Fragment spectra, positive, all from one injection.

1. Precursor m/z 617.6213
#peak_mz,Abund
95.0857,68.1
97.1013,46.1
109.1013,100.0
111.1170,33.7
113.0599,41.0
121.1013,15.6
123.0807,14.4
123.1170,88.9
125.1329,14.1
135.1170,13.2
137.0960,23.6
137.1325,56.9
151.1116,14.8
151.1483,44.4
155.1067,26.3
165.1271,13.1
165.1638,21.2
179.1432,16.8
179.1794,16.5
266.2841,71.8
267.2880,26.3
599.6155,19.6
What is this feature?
By mass alone: 165.1638 C12H21+, 151.1483 C11H19+, 137.1325 C10H17+, 135.1170 C10H15+, 125.1329 C9H17+, 123.1170 C9H15+, 121.1013 C9H13+, 111.1170 C8H15+, 109.1013 C8H13+, 97.1013 C7H13+, 95.0857 C7H11+. RT = 66.4 min

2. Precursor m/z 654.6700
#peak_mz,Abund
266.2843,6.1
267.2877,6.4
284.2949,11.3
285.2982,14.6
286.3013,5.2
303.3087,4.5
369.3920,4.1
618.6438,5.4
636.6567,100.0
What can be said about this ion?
Reads as inorganic or metal-containing ion. This scan alone may not settle the call. RT = 66.5 min

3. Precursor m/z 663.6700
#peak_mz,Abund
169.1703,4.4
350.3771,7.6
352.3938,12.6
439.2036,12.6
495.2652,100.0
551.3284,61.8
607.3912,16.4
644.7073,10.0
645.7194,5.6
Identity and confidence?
Reads as inorganic or metal-containing ion. This scan alone may not settle the call. RT = 66.7 min

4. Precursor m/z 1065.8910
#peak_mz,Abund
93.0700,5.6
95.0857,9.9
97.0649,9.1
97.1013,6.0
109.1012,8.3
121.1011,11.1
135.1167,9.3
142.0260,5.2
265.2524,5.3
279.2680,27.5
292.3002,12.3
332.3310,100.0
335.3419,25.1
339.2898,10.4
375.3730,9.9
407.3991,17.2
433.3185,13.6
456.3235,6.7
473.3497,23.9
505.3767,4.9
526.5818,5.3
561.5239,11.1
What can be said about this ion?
By mass alone: 135.1167 C10H15+, 121.1011 C9H13+, 109.1012 C8H13+, 97.1013 C7H13+, 95.0857 C7H11+, 93.0700 C7H9+. RT = 66.8 min

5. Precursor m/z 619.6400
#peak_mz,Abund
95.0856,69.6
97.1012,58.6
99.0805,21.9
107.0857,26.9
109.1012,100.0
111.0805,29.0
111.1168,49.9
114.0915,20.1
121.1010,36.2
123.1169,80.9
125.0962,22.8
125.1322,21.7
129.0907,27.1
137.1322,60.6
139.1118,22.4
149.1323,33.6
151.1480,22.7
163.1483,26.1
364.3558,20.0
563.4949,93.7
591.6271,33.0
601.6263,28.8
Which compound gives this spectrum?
C42H83O2+; most likely C42H82O2 as [M+H]+. No structure assigned. RT = 66.8 min.
Peaks:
95.0856 C7H11+
97.1012 C7H13+
99.0805 C6H11O+
107.0857 C8H11+
109.1012 C8H13+
111.0805 C7H11O+
111.1168 C8H15+
121.1010 C9H13+
123.1169 C9H15+
125.0962 C8H13O+
125.1322 C9H17+
129.0907 C7H13O2+
137.1322 C10H17+
139.1118 C9H15O+
149.1323 C11H17+
151.1480 C11H19+
163.1483 C12H19+
601.6263 C42H81O+ loss of H2O

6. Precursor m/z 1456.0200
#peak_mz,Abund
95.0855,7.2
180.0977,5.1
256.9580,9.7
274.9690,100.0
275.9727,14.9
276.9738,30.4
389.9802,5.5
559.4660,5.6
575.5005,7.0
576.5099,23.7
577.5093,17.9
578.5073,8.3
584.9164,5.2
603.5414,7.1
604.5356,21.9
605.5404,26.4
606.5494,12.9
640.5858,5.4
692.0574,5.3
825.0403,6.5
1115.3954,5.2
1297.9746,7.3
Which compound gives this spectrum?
Best ion formula, uncertain: C81H149O17P2+. This ion alone may not settle the call. RT = 66.9 min

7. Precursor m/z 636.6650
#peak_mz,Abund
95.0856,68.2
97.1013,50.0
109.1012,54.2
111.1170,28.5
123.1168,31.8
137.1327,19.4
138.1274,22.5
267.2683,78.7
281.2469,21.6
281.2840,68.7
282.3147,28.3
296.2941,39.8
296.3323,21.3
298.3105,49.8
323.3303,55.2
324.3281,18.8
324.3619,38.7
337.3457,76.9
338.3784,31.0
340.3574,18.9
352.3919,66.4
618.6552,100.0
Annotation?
C42H86NO2+; most likely C42H85NO2 as [M+H]+. No structure assigned. This scan alone may not settle the call. RT = 67.0 min.
Peaks:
95.0856 C7H11+
97.1013 C7H13+
109.1012 C8H13+
111.1170 C8H15+
123.1168 C9H15+
137.1327 C10H17+
138.1274 C9H16N+
267.2683 C18H35O+
281.2469 C18H33O2+
281.2840 C19H37O+
282.3147 C19H40N+
296.2941 C19H38NO+
296.3323 C20H42N+
298.3105 C19H40NO+
323.3303 C22H43O+
324.3281 C21H42NO+
324.3619 C22H46N+
337.3457 C23H45O+
338.3784 C23H48N+
340.3574 C22H46NO+
352.3919 C24H50N+
618.6552 C42H84NO+ loss of H2O

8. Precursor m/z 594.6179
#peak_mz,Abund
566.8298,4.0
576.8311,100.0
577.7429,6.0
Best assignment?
The ion is C39H80NO2+. This scan alone may not settle the call. Much of the strong signal is not assigned to this ion. RT = 67.0 min

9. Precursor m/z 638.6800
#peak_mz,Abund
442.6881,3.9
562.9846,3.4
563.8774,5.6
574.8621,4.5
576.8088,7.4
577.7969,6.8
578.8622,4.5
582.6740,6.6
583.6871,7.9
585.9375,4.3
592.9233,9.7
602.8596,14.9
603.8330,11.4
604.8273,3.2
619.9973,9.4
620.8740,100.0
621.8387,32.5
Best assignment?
Best ion formula, uncertain: C42H88NO2+. This scan alone may not settle the call. RT = 67.1 min

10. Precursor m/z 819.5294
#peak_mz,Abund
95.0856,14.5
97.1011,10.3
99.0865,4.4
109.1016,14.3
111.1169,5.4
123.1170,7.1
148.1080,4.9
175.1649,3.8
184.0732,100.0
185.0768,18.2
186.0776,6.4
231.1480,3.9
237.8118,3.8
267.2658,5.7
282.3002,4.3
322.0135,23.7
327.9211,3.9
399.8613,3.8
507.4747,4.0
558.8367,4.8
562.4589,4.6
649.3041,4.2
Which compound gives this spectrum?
By mass alone: 123.1170 C9H15+, 111.1169 C8H15+, 109.1016 C8H13+, 97.1011 C7H13+, 95.0856 C7H11+. RT = 67.1 min

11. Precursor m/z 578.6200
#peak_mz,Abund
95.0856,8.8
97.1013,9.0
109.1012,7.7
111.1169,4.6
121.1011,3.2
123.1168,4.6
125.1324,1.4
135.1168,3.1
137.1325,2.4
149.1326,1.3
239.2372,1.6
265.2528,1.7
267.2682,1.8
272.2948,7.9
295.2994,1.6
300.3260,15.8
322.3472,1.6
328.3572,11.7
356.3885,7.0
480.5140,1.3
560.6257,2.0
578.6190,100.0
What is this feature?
By mass alone: 149.1326 C11H17+, 137.1325 C10H17+, 135.1168 C10H15+, 125.1324 C9H17+, 123.1168 C9H15+, 121.1011 C9H13+, 111.1169 C8H15+, 109.1012 C8H13+, 97.1013 C7H13+, 95.0856 C7H11+. Ranked ion formulas (unconfirmed): C39H80NO+ 0.15. RT = 67.2 min

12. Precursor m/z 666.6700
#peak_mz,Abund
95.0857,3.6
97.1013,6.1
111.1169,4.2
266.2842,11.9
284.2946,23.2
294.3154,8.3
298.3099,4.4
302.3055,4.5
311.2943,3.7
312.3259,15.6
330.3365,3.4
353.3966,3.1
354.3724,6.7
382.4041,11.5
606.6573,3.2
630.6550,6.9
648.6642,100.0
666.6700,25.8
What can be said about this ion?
Tentatively the lipid Cer 43:0;O2 (C43H87NO3, [M+H]+). RT = 67.2 min.
Peaks:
97.1013 C7H13+
111.1169 C8H15+
266.2842 C18H36N+
284.2946 C18H38NO+
294.3154 C20H40N+
298.3099 C19H40NO+
302.3055 C18H40NO2+
312.3259 C20H42NO+
354.3724 C23H48NO+
382.4041 C25H52NO+
630.6550 C43H84NO+ loss of 2 H2O
648.6642 C43H86NO2+ loss of H2O
666.6700 C43H88NO3+ precursor

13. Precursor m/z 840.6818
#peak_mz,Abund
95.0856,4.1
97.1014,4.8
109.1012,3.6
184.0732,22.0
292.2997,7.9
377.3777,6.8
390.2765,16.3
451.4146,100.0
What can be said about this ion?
Tentatively the lipid PE O-44:3 (C49H94NO7P, [M+H]+). RT = 67.2 min.
Peaks:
95.0856 C7H11+
97.1014 C7H13+
184.0732 C5H15NO4P+
292.2997 C20H38N+
377.3777 C26H49O+
451.4146 C29H55O3+

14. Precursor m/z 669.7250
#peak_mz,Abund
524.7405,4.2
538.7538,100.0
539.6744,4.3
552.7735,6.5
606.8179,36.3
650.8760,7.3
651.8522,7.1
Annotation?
Reads as inorganic or metal-containing ion. This scan alone may not settle the call. RT = 67.2 min

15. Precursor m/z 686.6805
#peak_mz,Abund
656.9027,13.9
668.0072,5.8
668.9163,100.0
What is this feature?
Best ion formula, uncertain: C46H88NO2+. Much of the strong signal is not assigned to this ion. RT = 67.3 min

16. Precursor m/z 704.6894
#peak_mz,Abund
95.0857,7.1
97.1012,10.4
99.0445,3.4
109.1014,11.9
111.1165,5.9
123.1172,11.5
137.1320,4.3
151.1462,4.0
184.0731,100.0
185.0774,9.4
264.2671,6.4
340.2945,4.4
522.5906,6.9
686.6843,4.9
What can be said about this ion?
By mass alone: 123.1172 C9H15+, 111.1165 C8H15+, 109.1014 C8H13+, 97.1012 C7H13+, 95.0857 C7H11+. RT = 67.3 min

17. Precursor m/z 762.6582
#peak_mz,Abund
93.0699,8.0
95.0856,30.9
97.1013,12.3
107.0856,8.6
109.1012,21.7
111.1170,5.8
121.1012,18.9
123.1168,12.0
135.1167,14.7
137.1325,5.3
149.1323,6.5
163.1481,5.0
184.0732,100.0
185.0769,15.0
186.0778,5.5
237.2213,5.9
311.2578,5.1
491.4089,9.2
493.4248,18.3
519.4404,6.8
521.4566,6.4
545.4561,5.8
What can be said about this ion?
By mass alone: 149.1323 C11H17+, 137.1325 C10H17+, 135.1167 C10H15+, 123.1168 C9H15+, 121.1012 C9H13+, 111.1170 C8H15+, 109.1012 C8H13+, 107.0856 C8H11+, 97.1013 C7H13+, 95.0856 C7H11+, 93.0699 C7H9+. RT = 67.4 min

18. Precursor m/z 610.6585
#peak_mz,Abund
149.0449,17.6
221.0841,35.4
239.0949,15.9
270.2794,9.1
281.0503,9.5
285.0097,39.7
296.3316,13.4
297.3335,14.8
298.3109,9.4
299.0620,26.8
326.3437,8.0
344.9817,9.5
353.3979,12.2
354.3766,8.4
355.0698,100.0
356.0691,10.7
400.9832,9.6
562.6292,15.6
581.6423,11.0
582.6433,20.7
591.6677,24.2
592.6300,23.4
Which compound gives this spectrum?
Reads as siloxane background ion. RT = 67.5 min

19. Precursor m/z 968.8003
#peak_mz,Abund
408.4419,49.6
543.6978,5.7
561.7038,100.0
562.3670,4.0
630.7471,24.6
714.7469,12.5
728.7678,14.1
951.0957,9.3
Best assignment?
Best ion formula, uncertain: C57H111NO8P+. This scan alone may not settle the call. RT = 67.5 min

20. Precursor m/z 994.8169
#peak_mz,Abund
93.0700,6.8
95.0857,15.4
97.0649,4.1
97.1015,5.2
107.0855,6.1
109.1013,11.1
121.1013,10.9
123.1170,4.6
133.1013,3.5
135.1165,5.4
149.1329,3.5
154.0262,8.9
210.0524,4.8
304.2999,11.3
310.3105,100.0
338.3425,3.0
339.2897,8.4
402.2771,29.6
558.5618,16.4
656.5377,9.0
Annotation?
C59H113NO8P+; most likely C59H112NO8P as [M+H]+. No structure assigned. RT = 67.7 min.
Peaks:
93.0700 C7H9+
95.0857 C7H11+
97.0649 C6H9O+
97.1015 C7H13+
107.0855 C8H11+
109.1013 C8H13+
121.1013 C9H13+
123.1170 C9H15+
135.1165 C10H15+
154.0262 C3H9NO4P+
210.0524 C6H13NO5P+
304.2999 C21H38N+
310.3105 C20H40NO+
339.2897 C21H39O3+
558.5618 C38H72NO+
656.5377 C38H75NO5P+
Chance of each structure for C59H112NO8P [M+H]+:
CCCCCCC=CCCCCCCCCCC(=O)OC(COC=CCCCCCCC=CCCCCCCCC)COP(=O)(O)OCCNC(=O)CCCCCCCCCCCCCCCCC (0.30)
something else (0.70)

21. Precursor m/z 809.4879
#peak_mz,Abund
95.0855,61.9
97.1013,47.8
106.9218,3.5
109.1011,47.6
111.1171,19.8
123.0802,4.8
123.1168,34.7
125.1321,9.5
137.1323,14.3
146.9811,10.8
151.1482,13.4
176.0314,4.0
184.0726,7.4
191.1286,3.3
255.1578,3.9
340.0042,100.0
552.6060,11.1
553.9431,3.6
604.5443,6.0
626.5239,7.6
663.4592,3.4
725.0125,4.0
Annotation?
By mass alone: 151.1482 C11H19+, 137.1323 C10H17+, 125.1321 C9H17+, 123.1168 C9H15+, 111.1171 C8H15+, 109.1011 C8H13+, 97.1013 C7H13+, 95.0855 C7H11+. RT = 67.7 min

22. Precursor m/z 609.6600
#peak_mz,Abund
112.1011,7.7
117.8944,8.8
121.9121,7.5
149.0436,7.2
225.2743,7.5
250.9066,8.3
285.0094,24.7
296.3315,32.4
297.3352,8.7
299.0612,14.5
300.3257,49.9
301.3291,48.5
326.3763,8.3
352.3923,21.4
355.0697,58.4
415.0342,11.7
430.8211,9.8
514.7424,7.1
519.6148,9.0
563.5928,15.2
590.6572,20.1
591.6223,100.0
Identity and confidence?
Reads as inorganic or metal-containing ion. This scan alone may not settle the call. RT = 67.8 min

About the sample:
Sample origin: Homo sapiens
Mass spectrometer: LTQ Orbitrap Velos
Run details: method: lipidomics LC-MS/MS positive mode, HSS T3 column, LTQ Orbitrap Velos; material: primary human airway epithelial cells; treatment: icMERS-CoV infection; time: 36 h
Title: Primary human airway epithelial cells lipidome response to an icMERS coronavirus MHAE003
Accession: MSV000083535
